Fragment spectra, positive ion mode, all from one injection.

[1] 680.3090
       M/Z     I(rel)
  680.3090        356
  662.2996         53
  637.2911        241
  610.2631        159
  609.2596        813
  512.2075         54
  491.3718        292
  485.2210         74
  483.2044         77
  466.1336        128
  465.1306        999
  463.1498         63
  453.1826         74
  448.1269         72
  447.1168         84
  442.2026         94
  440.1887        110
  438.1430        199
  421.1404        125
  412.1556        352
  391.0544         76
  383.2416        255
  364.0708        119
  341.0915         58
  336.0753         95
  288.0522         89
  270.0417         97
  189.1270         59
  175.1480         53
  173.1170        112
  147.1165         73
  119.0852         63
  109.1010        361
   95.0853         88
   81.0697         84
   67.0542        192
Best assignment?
Low-mass fragments fit 173.1170 C9H17O3+, 147.1165 C11H15+, 119.0852 C9H11+, 109.1010 C8H13+, 95.0853 C7H11+, 81.0697 C6H9+, 67.0542 C5H7+. Eluted at 580 s.

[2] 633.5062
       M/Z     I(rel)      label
  615.4930         44
  340.2921        111
  339.2882        999 C21H39O3+
  338.2761         94
  337.2715         83
  277.2150        115 C18H29O2+
  259.2054         59 C18H27O+
  217.1953         45  C16H25+
  175.1477         44  C13H19+
  163.1476         44  C12H19+
  161.1319         52  C12H17+
  159.1166         44  C12H15+
  149.1322        106  C11H17+
  147.1168         83  C11H15+
  135.1164        130  C10H15+
  133.1007        104  C10H13+
  123.1165        113   C9H15+
  121.1007        187   C9H13+
  119.0853         79   C9H11+
  109.1010        197   C8H13+
  107.0853        114   C8H11+
  105.0696         70    C8H9+
   97.1010        136   C7H13+
   97.0646         52   C6H9O+
   95.0853        291   C7H11+
   93.0696        157    C7H9+
   83.0853        199   C6H11+
   81.0697        357    C6H9+
   79.0542         63    C6H7+
   71.0855         60   C5H11+
   69.9852         50
   69.0698        228    C5H9+
   67.0542        222    C5H7+
   57.0701         76    C4H9+
   57.0337         63   C3H5O+
   55.0545         65    C4H7+
What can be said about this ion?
Ion formula probably C39H69O6+. Eluted at 581 s.

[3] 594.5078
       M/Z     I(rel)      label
  481.2988        150
  467.2846         87
  453.3059        222
  450.4428         72
  439.2877        105
  368.2536         72
  317.2081        112
  315.1921        194
  311.2932        154 C20H39O2+
  310.3059         99
  297.2422        160 C18H33O3+
  279.2314        429 C18H31O2+
  271.1654         73
  262.1076         70
  195.1379         77 C12H19O2+
  194.1172        486 C11H16NO2+
  184.1693         80 C11H22NO+
  157.0970        149
  137.1324        106  C10H17+
  135.1168         83  C10H15+
  123.1165        201   C9H15+
  121.1009         95   C9H13+
  114.0548        233
  113.0959        519  C7H13O+
  109.1010        365   C8H13+
   97.1011         96   C7H13+
   95.0854        999   C7H11+
   93.0697         90    C7H9+
   86.0599         70
   83.0854         95   C6H11+
   81.0697        477    C6H9+
   71.0854         80   C5H11+
   69.0699        139    C5H9+
   67.0542        304    C5H7+
   58.0653        134
   57.0701         79    C4H9+
Identity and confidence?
Ion formula probably C36H68NO5+. This scan alone may not settle the call. (p = 0.86). Eluted at 582 s.

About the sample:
Source: Alternaria
MS platform: Q Exactive
Preparation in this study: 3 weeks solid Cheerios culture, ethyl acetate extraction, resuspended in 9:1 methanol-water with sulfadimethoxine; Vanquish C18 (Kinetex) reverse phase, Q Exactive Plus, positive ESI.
Extract: ethyl acetate
Material: fungal culture extract
Method: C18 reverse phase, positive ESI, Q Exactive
Time: 3 weeks
Project: Chemical and Genetic Fungal Diversity
Accession: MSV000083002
